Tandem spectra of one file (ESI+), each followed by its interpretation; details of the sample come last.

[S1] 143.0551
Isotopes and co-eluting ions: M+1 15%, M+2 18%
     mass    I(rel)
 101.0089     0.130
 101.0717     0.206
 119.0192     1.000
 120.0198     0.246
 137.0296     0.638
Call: Likely magnesium adduct ion: MgC5H11O3+. RT 1.4 min.

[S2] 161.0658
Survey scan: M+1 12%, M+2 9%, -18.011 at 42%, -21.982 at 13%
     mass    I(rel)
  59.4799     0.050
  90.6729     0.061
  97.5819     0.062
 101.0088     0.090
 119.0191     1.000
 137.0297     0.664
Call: Likely magnesium adduct ion: MgC5H13O4+. RT 1.4 min.

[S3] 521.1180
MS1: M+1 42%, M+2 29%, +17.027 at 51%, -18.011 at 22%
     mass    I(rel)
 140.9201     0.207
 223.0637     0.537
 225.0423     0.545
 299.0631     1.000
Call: Reads as siloxane background ion. RT 1.5 min.

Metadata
Sample origin: Homo sapiens
Instrument: Thermo Scientific Q Exactive Orbitrap
This injection: clinical group: secondary progressive multiple sclerosis; material: cerebrospinal fluid; treatment: intracerebroventricular transplantation of allogeneic neural stem cells; time: 1 month after transplantation; method: lipidomics positive mode; time group: FU1
Data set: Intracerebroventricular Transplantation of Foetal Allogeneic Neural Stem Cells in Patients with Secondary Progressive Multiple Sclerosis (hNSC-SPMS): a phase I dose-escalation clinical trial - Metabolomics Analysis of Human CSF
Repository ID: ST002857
